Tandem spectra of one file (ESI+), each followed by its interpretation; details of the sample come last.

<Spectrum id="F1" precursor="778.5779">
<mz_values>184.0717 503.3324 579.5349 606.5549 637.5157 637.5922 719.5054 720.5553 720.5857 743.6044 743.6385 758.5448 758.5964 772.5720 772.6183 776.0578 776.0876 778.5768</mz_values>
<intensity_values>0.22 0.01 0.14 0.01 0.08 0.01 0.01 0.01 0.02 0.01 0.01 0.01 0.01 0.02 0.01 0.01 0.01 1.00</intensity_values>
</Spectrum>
Ion formula probably C45H81NO7P+. This scan alone may not settle the call. Retention time: 388 s.

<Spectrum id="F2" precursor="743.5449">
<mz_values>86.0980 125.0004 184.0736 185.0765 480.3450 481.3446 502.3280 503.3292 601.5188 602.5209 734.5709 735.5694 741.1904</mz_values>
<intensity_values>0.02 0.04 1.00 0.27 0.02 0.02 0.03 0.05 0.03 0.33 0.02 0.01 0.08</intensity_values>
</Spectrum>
Ion formula probably C41H77NO8P+. Class: Glycerophospholipids. The selected precursor is its M+1 isotope peak. Retention time: 396 s.

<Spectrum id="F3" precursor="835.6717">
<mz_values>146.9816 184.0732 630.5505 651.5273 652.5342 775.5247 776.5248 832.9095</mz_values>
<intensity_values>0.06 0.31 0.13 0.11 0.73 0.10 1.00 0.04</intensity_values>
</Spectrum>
Ion formula probably C49H92N2O6P+. Retention time: 425 s.

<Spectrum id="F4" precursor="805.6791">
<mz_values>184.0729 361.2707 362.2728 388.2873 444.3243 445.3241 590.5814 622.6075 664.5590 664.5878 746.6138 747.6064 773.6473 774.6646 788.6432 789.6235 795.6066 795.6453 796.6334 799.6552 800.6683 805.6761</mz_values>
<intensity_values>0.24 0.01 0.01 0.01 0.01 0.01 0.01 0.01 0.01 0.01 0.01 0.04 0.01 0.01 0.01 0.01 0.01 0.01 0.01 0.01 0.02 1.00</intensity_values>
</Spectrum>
Main product ions: 747.6064 C41H84N2O7P+, 184.0729 C5H15NO4P+. Ion formula probably C45H94N2O7P+. Retention time: 450 s.

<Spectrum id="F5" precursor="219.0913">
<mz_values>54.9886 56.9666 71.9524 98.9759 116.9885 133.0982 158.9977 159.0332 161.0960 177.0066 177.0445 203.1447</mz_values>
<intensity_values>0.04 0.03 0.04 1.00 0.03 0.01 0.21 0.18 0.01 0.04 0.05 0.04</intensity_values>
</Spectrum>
Reads as metal adduct ion. Retention time: 462 s.

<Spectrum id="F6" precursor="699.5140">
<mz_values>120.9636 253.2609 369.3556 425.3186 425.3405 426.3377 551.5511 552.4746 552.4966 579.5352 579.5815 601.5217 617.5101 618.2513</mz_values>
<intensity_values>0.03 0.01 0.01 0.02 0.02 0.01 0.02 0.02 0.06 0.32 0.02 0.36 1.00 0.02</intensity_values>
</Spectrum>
Reads as inorganic or metal-containing ion. Retention time: 487 s.

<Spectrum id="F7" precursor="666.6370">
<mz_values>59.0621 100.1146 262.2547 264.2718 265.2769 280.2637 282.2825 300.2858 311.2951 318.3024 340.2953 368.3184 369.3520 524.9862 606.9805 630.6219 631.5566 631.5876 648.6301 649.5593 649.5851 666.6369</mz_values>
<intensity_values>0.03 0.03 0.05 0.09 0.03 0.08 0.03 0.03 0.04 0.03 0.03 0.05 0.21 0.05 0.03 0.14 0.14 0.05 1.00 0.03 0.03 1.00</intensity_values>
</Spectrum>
Precursor loses H2O to 648.6301. Fragment formulas: 648.6301 C42H82NO3+, 630.6219 C42H80NO2+, 368.3184 C22H42NO3+, 311.2951 C20H39O2+, 280.2637 C18H34NO+, 262.2547 C18H32N+. Likely the lipid Cer 42:1;O3 (C42H83NO4, [M+H]+). Retention time: 493 s.

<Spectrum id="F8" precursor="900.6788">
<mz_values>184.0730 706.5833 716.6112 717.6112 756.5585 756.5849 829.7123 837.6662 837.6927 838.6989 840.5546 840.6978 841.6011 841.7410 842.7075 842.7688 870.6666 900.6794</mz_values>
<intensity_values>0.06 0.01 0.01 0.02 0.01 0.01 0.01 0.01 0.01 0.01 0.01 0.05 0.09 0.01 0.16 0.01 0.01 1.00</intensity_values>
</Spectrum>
Ion formula C52H96NNaO7P+; adduct and structure open. Retention time: 494 s.

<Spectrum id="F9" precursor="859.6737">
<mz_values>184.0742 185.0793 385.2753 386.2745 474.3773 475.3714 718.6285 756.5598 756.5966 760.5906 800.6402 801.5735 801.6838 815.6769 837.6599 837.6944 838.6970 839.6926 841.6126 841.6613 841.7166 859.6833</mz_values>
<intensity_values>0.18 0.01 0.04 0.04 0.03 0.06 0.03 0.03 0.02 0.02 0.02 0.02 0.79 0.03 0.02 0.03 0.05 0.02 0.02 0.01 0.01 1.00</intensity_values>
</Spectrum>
Ion formula probably C54H92NaO6+. Another ion of the same compound would help confirm this. Retention time: 497 s.

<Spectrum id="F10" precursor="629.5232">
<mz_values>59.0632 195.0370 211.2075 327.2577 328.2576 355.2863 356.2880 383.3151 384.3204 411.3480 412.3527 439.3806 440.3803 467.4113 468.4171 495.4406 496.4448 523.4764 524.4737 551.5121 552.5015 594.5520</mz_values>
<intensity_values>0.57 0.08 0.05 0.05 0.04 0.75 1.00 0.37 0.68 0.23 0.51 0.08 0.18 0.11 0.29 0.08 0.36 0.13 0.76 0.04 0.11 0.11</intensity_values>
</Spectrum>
Ion formula probably C39H74KO3+. Another ion of the same compound would help confirm this. Retention time: 503 s.

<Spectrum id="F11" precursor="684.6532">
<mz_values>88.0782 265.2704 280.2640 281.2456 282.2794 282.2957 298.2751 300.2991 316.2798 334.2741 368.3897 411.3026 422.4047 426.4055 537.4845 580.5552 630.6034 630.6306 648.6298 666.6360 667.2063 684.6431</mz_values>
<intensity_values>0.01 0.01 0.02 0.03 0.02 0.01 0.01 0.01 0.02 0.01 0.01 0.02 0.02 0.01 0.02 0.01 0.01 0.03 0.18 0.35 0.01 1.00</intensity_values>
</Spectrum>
Fragments: 666.6360 C42H84NO4+, 648.6298 C42H82NO3+, 282.2794 C18H36NO+, 280.2640 C18H34NO+. Tentatively the lipid Cer 42:0;O4 (C42H85NO5, [M+H]+). Retention time: 508 s.

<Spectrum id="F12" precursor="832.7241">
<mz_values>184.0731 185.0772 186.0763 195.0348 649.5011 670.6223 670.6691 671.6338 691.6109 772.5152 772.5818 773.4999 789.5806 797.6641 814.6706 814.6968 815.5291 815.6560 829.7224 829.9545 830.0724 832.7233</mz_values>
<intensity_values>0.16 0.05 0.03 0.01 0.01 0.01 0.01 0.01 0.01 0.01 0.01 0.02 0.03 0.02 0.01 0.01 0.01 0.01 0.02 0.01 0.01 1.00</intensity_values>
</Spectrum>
Ion formula probably C47H99N3O6P+. Retention time: 509 s.

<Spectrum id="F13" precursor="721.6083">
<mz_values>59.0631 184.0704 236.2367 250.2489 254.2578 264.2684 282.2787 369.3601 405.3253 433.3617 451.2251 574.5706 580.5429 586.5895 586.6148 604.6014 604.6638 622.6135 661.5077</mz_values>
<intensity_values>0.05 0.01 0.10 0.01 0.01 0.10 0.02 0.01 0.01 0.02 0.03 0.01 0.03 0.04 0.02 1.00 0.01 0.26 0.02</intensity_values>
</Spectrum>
Ion formula probably C43H81N2O6+. Another ion of the same compound would help confirm this. Retention time: 514 s.

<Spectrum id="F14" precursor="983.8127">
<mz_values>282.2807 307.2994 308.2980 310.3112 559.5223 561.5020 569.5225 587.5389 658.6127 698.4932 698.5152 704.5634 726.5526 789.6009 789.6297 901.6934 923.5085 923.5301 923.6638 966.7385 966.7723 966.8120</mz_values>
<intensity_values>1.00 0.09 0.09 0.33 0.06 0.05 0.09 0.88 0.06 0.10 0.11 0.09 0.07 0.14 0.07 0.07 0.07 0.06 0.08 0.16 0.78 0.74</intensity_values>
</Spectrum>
Main product ions: 698.5152 C39H73NO7P+, 310.3112 C20H40NO+, 282.2807 C18H36NO+. Ion formula probably C57H112N2O8P+. Class: Glycerophospholipids. Retention time: 523 s.

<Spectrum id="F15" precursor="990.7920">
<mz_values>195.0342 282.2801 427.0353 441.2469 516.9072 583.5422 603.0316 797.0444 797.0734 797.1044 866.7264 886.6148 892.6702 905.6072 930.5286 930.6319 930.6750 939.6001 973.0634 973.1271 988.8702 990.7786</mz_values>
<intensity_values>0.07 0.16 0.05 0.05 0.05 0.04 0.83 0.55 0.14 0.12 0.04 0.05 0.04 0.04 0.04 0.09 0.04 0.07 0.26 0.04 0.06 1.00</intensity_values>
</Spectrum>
Ion formula probably C59H109NO8P+. Another ion of the same compound would help confirm this. Retention time: 523 s.

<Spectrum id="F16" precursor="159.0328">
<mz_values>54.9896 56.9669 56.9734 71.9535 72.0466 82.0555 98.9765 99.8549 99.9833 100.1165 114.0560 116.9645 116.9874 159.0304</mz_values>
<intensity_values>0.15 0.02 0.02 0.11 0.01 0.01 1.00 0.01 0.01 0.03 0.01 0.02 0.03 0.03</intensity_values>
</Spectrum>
Reads as inorganic or metal-containing ion. Retention time: 526 s.

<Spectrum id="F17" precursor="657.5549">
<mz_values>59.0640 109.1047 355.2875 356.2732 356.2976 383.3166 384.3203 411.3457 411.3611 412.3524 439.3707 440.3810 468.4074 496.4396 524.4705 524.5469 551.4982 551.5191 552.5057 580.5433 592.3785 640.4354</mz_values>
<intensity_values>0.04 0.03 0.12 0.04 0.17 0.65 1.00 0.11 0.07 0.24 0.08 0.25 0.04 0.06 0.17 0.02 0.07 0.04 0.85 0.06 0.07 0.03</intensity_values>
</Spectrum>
Ion formula probably C41H78KO3+. Another ion of the same compound would help confirm this. Retention time: 531 s.

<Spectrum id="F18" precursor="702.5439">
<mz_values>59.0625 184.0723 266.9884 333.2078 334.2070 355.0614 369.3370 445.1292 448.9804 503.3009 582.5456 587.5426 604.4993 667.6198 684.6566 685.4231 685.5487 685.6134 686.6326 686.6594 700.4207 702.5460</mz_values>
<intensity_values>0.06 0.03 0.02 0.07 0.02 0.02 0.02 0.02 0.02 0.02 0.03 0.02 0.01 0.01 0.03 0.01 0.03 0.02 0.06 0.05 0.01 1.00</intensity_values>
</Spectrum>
Assigned ions: 333.2078 C20H29O4+, 184.0723 C5H15NO4P+. Ion formula probably C39H77NO7P+. Retention time: 547 s.

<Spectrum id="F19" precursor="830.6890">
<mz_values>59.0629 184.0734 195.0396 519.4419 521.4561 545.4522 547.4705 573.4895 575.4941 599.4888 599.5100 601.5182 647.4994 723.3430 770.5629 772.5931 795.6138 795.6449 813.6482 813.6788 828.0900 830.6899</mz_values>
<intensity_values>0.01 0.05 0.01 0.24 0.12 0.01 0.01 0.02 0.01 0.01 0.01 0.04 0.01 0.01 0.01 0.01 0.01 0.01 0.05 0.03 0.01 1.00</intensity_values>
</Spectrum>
Ion formula probably C51H92NO7+. Retention time: 552 s.

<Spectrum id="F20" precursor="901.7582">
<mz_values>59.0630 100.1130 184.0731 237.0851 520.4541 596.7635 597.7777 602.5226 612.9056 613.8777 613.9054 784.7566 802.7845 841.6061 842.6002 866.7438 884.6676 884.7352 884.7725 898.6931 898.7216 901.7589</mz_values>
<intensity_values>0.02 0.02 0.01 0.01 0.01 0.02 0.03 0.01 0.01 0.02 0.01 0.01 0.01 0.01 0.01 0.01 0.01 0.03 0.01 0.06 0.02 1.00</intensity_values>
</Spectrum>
Precursor loses NH3 to 884.7352. Ion formula probably C55H101N2O7+. Another ion of the same compound would help confirm this. Retention time: 585 s.

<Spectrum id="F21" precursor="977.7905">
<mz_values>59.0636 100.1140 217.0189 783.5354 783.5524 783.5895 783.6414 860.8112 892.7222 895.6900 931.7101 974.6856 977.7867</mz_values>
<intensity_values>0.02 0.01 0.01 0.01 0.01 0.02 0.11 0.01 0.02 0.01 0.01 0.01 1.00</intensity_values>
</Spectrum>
Ion formula probably C61H105N2O7+. Another ion of the same compound would help confirm this. Retention time: 586 s.

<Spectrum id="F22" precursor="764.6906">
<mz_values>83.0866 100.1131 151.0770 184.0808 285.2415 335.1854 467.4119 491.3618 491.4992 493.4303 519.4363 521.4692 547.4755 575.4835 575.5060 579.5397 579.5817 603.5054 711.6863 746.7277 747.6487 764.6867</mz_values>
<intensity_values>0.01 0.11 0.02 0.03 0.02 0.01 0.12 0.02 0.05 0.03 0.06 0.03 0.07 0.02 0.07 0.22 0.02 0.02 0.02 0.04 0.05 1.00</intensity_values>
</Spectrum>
Fragments with one fitting formula: 100.1131 C6H14N+, 83.0866 C6H11+. Retention time: 595 s.

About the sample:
Organism: Homo sapiens
Method: positive mode QTOF
Material: fasted plasma
Clinical group: healthy control
Dataset: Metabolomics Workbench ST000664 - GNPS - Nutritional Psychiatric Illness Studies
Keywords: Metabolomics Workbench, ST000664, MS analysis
